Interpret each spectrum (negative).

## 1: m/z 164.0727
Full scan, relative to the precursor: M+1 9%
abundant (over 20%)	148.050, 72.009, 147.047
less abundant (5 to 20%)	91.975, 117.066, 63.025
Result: Losses from the precursor: NH3 to 147.047. RT 8.4 min. Collision energy 53.

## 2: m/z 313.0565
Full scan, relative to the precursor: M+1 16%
abundant (over 20%)	164.073, 137.026 [C7H5O3-], 147.046 [C9H7O2-], 93.035 [C6H5O-], 59.014 [C2H3O2-], 113.026, 193.036 [C6H9O7-], 91.977, 103.900, 71.014 [C3H3O2-], 72.009
Result: C13H13O9-; most likely C13H14O9 as [M-H]-. No structure assigned. A better scan would help confirm this. Confidence 0.92. RT 8.4 min. Collision energy 53.
Candidates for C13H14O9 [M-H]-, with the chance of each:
- O=C(OC1OC(C(=O)O)C(O)C(O)C1O)c1ccc(O)cc1: 0.09
- 1-Salicylate glucuronide, O=C(O)c1ccccc1OC1OC(C(=O)O)C(O)C(O)C1O: 0.04
- Salicylacyl glucuronide, O=C(OC1OC(C(=O)O)C(O)C(O)C1O)c1ccccc1O: 0.03
- something else: 0.84

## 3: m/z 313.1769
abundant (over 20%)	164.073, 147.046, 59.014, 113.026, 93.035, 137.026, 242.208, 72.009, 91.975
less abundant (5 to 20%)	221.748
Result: No annotation. The spectrum may be mixed. RT 8.4 min. Collision energy 53.

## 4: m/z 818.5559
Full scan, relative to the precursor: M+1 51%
abundant (over 20%)	818.556 [C43H81NO11P- precursor], 78.959 [O3P-], 758.535 [C41H77NO9P- (loss of C2H4O2)], 255.233 [C16H31O2-], 277.217
less abundant (5 to 20%)	295.228 [C18H31O3-], 171.104 [C9H15O3-], 195.140 [C12H19O2-], 91.973
low abundance (up to 5%)	90.955, 521.374, 353.272
Result: A weak lead: PC 34:2;O, C42H80NO9P, [M+HCOO]-. Confidence 0.68. RT 8.5 min. Collision energy 53.

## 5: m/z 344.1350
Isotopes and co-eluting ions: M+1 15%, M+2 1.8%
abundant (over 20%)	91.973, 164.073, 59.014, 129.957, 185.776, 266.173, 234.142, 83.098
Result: Tentative composition C15H22NO8-. A better scan would help confirm this. Much of the strong signal is not assigned to this ion. RT 8.5 min. Collision energy 53.

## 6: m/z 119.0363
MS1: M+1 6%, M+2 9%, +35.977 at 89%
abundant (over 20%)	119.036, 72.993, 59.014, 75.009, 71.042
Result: Tentative composition C5H3N4-. Another ion of the same compound would help confirm this. Much of the strong signal is not assigned to this ion. RT 8.5 min. Collision energy 53.

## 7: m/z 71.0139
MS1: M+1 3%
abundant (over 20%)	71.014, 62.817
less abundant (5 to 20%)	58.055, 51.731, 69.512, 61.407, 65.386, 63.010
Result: Tentative composition C3H3O2-. Another ion of the same compound would help confirm this. Much of the strong signal is not assigned to this ion. RT 8.5 min. Collision energy 53.

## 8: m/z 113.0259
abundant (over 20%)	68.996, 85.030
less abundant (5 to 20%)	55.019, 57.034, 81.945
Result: Not annotated. The spectrum may be mixed. RT 8.5 min. Collision energy 53.

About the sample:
Source: Rattus norvegicus
Instrument: Thermo Q Exactive Orbitrap
Study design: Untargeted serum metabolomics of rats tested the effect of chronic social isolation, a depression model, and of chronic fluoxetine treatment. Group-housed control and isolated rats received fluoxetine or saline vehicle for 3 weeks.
Sample: material: serum; time: 3 weeks treatment; treatment: fluoxetine; health: chronic social isolation (depression model); dose: 15 mg/kg/day
Study: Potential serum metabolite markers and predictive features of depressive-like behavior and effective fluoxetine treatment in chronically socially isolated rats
